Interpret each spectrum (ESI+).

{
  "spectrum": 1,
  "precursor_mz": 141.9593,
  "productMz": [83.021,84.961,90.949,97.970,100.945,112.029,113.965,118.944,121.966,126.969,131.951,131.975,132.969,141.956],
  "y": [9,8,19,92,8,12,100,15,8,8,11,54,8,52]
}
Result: Reads as inorganic or metal-containing ion. (p = 0.80). RT 818 s.

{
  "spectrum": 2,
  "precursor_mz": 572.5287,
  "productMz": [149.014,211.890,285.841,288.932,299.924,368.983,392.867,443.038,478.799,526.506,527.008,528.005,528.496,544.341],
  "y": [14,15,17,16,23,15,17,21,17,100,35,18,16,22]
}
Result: Reads as inorganic or metal-containing ion. (p = 0.65). RT 824 s.

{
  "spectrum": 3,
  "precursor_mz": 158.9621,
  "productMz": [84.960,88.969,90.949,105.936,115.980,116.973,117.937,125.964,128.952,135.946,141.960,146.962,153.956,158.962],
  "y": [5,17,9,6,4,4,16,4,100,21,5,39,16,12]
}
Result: Reads as inorganic or metal-containing ion. (p = 0.80). RT 812 s.

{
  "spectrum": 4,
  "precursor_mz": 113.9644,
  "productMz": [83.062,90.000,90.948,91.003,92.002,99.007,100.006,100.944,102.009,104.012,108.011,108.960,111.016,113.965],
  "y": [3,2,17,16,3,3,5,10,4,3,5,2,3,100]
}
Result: Reads as inorganic or metal-containing ion. A better scan would help confirm this. (p = 0.74). RT 813 s.

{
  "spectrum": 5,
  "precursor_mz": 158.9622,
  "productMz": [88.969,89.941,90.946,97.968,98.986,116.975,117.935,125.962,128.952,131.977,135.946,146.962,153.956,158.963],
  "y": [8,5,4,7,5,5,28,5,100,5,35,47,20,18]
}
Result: Reads as inorganic or metal-containing ion. (p = 0.80). RT 815 s.

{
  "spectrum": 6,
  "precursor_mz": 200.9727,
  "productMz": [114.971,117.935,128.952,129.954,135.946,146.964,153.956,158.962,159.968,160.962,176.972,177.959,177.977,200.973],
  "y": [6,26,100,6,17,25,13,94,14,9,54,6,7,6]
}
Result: Reads as inorganic or metal-containing ion. (p = 0.80). RT 825 s.

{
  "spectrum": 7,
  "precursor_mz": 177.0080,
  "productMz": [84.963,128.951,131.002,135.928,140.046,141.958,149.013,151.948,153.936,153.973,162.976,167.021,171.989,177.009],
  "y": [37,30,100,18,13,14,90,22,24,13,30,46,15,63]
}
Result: Reads as inorganic or metal-containing ion. (p = 0.65). RT 811 s.

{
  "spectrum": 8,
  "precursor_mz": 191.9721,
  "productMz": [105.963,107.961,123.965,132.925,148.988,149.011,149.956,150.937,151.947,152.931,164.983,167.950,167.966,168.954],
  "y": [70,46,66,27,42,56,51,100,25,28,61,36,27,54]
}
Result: Reads as inorganic or metal-containing ion. (p = 0.65). RT 825 s.

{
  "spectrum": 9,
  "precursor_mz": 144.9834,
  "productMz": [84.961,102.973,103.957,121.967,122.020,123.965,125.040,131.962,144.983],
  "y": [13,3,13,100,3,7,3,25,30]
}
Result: Reads as chromium adduct ion (CrC2H7NO3+). (p = 0.86). RT 816 s.

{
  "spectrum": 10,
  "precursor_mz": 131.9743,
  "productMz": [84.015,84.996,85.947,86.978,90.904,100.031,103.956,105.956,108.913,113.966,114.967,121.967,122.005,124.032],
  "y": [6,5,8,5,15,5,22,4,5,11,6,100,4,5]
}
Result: Reads as inorganic or metal-containing ion. (p = 0.80). RT 809 s.

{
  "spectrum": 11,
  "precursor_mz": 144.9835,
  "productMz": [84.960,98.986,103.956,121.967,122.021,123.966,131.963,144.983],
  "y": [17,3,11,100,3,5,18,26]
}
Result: Reads as inorganic or metal-containing ion. (p = 0.80). RT 818 s.

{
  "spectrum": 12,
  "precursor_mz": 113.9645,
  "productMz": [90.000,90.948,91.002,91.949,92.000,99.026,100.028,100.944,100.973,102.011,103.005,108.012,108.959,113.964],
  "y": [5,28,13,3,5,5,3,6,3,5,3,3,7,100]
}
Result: Reads as inorganic or metal-containing ion. A better scan would help confirm this. (p = 0.78). RT 816 s.

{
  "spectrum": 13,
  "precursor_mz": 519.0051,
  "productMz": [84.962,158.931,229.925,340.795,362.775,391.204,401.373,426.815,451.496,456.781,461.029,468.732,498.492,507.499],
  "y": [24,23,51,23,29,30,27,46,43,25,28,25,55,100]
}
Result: Reads as inorganic or metal-containing ion. (p = 0.65). RT 811 s.

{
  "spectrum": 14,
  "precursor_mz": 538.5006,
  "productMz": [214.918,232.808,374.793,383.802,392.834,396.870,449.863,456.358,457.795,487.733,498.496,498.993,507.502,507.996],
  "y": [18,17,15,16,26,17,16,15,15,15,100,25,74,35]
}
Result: Reads as inorganic or metal-containing ion. (p = 0.65). RT 813 s.

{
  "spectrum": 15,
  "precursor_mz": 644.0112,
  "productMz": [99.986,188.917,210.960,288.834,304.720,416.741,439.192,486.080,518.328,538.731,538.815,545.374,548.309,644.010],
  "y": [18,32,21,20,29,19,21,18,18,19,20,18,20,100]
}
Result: Reads as inorganic or metal-containing ion. (p = 0.65). RT 817 s.

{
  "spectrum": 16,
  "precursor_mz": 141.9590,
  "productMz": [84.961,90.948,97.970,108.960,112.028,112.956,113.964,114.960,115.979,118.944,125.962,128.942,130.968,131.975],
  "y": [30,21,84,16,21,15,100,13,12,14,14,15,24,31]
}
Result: Reads as inorganic or metal-containing ion. (p = 0.80). RT 812 s.

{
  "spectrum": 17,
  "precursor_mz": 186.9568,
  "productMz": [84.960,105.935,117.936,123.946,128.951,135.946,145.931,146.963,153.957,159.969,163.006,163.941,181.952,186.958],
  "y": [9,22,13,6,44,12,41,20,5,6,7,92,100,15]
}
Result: Reads as inorganic or metal-containing ion. (p = 0.80). RT 817 s.

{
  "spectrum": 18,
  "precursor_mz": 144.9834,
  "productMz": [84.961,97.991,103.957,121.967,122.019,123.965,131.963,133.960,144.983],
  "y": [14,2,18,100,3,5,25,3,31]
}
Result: Reads as chromium adduct ion (CrC2H7NO3+). A better scan would help confirm this. (p = 0.84). RT 810 s.

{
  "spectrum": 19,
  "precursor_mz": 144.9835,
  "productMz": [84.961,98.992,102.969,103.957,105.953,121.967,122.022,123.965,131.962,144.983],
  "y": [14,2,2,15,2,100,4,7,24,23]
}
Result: Reads as chromium adduct ion (CrC2H7NO3+). A better scan would help confirm this. (p = 0.84). RT 817 s.

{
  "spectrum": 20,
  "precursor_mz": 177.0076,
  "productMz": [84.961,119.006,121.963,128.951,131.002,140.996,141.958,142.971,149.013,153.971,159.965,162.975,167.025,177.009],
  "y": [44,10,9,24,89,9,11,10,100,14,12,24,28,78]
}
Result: Neutral losses: CO to 149.013, CH2O2 to 131.002. RT 810 s.

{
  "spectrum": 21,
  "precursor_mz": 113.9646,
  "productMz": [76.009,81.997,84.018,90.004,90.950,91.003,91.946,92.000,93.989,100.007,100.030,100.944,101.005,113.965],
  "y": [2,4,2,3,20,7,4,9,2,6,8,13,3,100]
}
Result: Reads as inorganic or metal-containing ion. A better scan would help confirm this. (p = 0.76). RT 814 s.

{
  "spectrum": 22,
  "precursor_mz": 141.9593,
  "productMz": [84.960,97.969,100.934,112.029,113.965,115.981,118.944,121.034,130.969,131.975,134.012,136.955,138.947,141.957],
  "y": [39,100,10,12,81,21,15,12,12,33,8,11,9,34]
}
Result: Reads as inorganic or metal-containing ion. (p = 0.80). RT 814 s.

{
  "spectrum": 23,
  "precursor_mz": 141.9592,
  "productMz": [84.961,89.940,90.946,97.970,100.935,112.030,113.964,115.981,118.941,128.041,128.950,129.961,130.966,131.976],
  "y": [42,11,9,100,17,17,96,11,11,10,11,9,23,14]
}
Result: Reads as inorganic or metal-containing ion. (p = 0.80). RT 816 s.

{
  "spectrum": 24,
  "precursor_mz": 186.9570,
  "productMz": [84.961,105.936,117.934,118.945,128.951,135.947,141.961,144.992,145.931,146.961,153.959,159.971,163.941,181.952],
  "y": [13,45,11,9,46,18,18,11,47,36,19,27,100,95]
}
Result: Reads as inorganic or metal-containing ion. (p = 0.80). RT 815 s.

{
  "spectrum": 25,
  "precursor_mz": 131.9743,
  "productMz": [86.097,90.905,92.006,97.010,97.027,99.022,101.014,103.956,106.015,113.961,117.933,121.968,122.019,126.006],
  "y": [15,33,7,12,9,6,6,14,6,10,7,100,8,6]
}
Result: Reads as inorganic or metal-containing ion. A better scan would help confirm this. (p = 0.78). RT 810 s.

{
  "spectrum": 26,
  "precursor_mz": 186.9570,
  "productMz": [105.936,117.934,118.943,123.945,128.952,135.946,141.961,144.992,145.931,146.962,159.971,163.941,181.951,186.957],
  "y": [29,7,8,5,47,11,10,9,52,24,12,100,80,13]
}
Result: Reads as inorganic or metal-containing ion. (p = 0.80). RT 816 s.

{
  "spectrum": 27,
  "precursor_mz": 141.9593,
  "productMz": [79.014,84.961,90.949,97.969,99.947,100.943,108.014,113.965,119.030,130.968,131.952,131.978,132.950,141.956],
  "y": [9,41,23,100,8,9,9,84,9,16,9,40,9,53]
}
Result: Reads as inorganic or metal-containing ion. (p = 0.80). RT 813 s.

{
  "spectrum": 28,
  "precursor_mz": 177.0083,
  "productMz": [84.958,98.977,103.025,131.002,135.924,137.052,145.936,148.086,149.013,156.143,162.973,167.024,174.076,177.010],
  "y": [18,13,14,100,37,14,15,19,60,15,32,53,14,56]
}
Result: No annotation. RT 808 s.

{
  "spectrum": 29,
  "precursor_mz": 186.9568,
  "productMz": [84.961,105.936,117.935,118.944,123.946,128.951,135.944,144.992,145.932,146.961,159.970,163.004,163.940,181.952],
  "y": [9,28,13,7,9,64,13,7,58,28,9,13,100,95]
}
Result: Reads as inorganic or metal-containing ion. (p = 0.80). RT 818 s.

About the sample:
Source: Mus musculus
MS platform: maXis 4G
Preparation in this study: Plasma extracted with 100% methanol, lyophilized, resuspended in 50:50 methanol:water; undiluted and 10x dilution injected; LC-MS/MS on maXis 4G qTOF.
Study design: Plasma from portal vein and peripheral blood of germ-free and specific-pathogen-free mice was profiled to see how the gut microbiota shapes circulating metabolites such as bile acids. Each sample was run undiluted and at 10x dilution.
Dose: 10x dilution
Setting: specific-pathogen-free
Material: peripheral blood plasma
Extract: methanol
Study: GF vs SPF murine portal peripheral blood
